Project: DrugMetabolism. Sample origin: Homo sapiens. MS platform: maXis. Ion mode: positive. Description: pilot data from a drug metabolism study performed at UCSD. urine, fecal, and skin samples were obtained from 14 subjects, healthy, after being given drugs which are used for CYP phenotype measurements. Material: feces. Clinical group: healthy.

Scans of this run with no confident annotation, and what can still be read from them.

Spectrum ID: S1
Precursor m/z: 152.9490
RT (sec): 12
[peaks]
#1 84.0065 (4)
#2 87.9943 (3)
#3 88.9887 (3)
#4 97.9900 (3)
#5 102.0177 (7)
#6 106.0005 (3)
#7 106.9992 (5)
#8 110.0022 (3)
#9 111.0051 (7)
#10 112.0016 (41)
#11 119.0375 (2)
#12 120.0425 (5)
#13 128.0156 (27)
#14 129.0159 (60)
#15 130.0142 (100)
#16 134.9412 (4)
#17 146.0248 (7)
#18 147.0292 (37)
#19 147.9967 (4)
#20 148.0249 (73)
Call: No formula scored well. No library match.

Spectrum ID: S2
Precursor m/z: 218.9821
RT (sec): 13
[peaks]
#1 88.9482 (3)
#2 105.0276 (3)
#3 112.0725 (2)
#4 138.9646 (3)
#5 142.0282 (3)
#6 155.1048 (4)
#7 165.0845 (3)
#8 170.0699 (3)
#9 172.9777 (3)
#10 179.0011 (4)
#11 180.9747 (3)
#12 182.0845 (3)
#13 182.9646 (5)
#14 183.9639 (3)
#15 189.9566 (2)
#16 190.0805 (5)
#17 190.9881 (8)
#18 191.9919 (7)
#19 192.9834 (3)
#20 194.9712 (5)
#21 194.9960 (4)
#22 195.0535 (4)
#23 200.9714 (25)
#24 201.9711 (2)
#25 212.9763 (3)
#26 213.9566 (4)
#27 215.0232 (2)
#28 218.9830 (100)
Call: Best ion formula, uncertain: C3H9O7P2+.

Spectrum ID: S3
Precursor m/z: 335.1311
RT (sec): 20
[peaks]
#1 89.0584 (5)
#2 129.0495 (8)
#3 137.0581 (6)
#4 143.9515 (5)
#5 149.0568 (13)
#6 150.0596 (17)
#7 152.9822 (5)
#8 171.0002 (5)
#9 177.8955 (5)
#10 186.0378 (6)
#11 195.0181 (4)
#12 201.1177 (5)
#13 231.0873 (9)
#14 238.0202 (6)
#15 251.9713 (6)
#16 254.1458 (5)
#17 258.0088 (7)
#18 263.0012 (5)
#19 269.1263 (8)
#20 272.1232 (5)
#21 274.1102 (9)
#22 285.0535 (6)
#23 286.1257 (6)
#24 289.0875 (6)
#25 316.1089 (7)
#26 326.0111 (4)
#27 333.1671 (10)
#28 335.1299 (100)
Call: Precursor loses C2H6O to 289.0875. By mass alone: 89.0584 C4H9O2+. No formula scored well. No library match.

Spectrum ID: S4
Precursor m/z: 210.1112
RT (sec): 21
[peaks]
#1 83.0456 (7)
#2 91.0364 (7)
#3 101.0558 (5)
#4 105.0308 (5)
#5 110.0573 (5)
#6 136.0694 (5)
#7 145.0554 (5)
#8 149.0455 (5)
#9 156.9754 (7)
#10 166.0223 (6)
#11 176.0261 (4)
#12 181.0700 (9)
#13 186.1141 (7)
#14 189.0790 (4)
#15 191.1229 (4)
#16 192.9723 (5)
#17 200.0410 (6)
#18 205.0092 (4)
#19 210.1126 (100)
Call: Best ion formula, uncertain: C11H16NO3+. This scan alone may not settle the call.

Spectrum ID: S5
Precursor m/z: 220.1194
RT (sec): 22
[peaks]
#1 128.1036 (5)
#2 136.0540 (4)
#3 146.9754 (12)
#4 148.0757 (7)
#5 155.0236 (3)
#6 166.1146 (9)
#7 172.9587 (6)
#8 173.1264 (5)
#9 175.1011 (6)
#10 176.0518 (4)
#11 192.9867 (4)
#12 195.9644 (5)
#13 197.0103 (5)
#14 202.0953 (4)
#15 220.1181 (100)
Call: Ion formula C10H14N5O+; adduct and structure open. This scan alone may not settle the call.

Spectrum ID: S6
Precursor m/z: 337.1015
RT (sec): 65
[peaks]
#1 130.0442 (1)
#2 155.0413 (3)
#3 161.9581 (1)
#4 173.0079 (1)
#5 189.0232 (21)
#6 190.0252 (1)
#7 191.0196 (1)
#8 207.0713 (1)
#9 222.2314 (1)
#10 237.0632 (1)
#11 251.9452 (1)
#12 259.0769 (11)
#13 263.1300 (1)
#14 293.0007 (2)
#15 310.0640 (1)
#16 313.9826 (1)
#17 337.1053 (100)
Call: Best ion formula, uncertain: C18H18NaO5+. Another ion of the same compound would help confirm this.

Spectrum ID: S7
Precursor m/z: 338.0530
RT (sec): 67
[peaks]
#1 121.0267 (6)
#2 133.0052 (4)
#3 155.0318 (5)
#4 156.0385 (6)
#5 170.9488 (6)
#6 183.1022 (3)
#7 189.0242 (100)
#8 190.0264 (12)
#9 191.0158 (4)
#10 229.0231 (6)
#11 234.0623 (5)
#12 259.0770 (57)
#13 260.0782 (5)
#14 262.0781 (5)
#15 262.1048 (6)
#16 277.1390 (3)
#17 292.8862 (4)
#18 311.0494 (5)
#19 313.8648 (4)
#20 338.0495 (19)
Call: [M+H]+ of C8H15N7O2S3, probably famotidine, NC(N)=Nc1nc(CSCCC(N)=NS(N)(=O)=O)cs1. Class: Azoles. Confidence 0.90.
Ranked candidates for C8H15N7O2S3 [M+H]+: famotidine, NC(N)=Nc1nc(CSCCC(N)=NS(N)(=O)=O)cs1 0.90; none of these 0.10
Peak assignments: 338.0495: precursor; 262.1048: C7H16N7O2S+ loss of CS2; 262.0781: C8H16N5OS2+ loss of N2OS; 259.0770: C8H15N6S2+ (*N=C(N)CCSCc1csc(N=C(N)N)n1); 229.0231: C4H13N4OS3+; 189.0242: C5H9N4S2+ (*SCc1csc(N=C(N)N)n1)

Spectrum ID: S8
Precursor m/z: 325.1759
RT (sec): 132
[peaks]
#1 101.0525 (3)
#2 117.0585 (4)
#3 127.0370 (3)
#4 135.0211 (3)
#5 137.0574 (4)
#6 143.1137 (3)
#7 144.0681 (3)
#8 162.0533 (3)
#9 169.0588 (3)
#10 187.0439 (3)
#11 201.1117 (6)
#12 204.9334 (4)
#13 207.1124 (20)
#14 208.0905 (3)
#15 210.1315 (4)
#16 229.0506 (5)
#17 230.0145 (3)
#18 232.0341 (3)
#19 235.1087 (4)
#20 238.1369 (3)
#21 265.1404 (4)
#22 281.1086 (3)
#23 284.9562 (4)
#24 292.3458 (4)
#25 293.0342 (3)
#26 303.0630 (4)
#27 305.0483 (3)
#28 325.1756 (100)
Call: Candidate ion formulas, none certain: C16H25N2O5+ 0.08. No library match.

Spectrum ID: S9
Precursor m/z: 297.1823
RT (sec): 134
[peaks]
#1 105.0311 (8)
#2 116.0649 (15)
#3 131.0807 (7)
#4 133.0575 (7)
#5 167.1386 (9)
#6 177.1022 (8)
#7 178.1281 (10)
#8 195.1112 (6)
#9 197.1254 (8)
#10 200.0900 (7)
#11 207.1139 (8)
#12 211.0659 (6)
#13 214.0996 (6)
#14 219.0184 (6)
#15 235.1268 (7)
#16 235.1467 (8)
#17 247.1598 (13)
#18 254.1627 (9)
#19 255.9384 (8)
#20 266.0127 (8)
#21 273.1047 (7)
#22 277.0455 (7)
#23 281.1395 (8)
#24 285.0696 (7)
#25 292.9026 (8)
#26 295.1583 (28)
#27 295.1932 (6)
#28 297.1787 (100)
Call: Best ion formula, uncertain: C15H25N2O4+. This scan alone may not settle the call.

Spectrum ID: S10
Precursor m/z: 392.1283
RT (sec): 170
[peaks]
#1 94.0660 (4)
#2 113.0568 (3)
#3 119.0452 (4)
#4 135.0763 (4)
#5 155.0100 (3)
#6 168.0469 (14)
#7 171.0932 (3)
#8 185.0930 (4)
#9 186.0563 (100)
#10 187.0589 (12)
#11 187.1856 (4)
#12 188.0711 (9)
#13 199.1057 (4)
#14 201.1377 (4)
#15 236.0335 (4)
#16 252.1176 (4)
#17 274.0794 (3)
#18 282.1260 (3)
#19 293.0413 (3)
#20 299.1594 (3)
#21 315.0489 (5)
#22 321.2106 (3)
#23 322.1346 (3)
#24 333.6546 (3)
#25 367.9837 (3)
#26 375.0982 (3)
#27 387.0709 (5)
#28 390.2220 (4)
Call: Candidate ion formulas, none certain: C18H22N3O5S+ 0.57. The first would be C18H21N3O5S as [M+H]+. Assuming C18H22N3O5S+: fragments: 252.1176 C12H18N3OS+, 201.1377 C13H17N2+, 188.0711 C11H10NO2+, 186.0563 C8H12NO2S+, 168.0469 C8H10NOS+, 94.0660 C6H8N+. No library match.

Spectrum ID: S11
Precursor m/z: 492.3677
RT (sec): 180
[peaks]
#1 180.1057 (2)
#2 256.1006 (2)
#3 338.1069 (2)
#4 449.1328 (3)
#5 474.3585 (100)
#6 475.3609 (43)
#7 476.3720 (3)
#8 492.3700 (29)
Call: C29H50NO5+; most likely C29H49NO5 as [M+H]+. No structure assigned. Confidence 0.86.
Peak assignments: 492.3700: precursor; 474.3585: C29H48NO4+ loss of H2O

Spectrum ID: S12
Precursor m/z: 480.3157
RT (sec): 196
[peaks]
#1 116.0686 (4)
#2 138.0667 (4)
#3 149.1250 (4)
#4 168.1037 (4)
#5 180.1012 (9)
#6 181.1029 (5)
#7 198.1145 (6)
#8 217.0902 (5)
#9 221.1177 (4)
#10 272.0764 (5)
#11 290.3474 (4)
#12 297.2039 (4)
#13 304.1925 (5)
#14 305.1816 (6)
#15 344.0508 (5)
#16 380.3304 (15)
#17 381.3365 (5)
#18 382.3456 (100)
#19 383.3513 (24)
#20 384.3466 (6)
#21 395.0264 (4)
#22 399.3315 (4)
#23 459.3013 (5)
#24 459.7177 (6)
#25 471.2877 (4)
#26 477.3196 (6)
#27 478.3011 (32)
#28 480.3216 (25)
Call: Candidate ion formulas, none certain: C27H46NO4S+ 0.14. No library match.

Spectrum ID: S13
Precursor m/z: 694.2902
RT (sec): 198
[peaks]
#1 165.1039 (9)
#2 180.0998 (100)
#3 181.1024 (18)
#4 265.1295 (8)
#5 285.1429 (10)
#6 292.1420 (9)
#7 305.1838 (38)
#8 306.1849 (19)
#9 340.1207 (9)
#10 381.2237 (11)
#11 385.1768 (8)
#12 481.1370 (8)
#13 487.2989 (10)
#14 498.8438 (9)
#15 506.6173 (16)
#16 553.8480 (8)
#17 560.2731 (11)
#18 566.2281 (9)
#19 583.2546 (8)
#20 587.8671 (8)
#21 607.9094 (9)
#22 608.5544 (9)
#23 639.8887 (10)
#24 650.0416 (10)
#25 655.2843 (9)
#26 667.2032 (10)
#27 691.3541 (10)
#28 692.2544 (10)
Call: Candidate ion formulas, none certain: C30H48NO17+ 0.19. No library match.

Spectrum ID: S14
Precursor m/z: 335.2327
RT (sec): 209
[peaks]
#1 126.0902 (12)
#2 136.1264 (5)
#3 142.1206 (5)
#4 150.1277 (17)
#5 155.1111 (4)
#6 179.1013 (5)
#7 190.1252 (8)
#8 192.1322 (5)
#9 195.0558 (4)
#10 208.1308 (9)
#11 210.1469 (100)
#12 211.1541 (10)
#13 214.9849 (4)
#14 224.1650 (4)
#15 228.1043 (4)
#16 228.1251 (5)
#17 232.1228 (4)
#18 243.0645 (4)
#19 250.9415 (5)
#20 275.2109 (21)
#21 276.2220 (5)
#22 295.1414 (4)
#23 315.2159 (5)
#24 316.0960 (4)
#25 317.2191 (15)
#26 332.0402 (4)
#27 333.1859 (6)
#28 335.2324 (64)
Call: Best ion formula, uncertain: C19H31N2O3+. Confidence 0.80.
Peak assignments: 335.2324: precursor; 317.2191: C19H29N2O2+ loss of H2O; 275.2109: C17H27N2O+ loss of C2H4O2; 210.1469: C12H20NO2+; 208.1308: C12H18NO2+; 150.1277: C10H16N+; 142.1206: C8H16NO+; 126.0902: C7H12NO+

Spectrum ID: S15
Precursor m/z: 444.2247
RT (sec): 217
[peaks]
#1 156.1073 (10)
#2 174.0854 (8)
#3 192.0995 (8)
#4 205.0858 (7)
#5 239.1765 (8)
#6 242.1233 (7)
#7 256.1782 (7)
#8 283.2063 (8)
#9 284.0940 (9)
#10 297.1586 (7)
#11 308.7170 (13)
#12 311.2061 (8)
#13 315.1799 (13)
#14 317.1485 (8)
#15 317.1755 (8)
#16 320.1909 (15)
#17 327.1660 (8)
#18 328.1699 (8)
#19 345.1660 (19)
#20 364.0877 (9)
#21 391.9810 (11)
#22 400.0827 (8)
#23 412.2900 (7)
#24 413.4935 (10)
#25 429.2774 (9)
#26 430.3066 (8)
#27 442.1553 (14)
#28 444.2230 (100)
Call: C25H31N3NaO3+; most likely C25H31N3O3 as [M+Na]+. No structure assigned. Another ion of the same compound would help confirm this. Confidence 0.89.
Peak assignments: 444.2230: precursor; 328.1699: C23H22NO+; 317.1485: C20H22NaO2+; 315.1799: C20H24N2Na+; 283.2063: C20H27O+; 242.1233: C12H17N3NaO+; 205.0858: C12H13O3+

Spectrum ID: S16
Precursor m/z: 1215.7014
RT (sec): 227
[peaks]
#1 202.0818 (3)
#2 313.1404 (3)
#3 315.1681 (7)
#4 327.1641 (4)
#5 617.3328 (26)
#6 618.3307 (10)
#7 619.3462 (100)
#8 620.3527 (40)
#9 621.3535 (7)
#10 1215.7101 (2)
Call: Best ion formula, uncertain: C66H96N8NaO12+. Much of the strong signal is not assigned to this ion.

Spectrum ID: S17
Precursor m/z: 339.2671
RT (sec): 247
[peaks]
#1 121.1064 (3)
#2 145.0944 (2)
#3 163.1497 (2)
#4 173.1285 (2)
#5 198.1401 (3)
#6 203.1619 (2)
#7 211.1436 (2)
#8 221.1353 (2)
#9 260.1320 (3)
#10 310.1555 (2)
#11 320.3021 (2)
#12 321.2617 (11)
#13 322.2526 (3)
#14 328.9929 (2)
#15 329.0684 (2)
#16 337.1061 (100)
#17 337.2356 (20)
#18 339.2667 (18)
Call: Best ion formula, uncertain: C24H35O+. Another ion of the same compound would help confirm this. Much of the strong signal is not assigned to this ion.

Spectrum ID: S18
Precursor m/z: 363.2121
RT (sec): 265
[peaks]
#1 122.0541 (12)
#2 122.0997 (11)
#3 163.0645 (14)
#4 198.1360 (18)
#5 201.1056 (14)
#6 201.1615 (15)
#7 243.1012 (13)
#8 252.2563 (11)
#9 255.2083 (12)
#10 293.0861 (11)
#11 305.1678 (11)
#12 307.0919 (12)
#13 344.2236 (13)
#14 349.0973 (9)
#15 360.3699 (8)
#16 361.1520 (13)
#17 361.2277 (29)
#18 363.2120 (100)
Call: Ion formula C19H32NaO5+; adduct and structure open. Another ion of the same compound would help confirm this.

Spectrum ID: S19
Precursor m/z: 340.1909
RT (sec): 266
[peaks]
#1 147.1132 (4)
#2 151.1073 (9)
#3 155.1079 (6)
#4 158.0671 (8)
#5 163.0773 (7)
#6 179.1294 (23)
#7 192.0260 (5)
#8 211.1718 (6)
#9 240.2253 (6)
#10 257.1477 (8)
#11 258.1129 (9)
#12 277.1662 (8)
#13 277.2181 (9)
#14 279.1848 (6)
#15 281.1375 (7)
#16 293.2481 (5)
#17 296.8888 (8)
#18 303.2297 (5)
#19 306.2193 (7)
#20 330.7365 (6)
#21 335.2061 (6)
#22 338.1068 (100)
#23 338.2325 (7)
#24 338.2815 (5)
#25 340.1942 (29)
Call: Best ion formula, uncertain: C21H26NO3+. This scan alone may not settle the call. Much of the strong signal is not assigned to this ion.
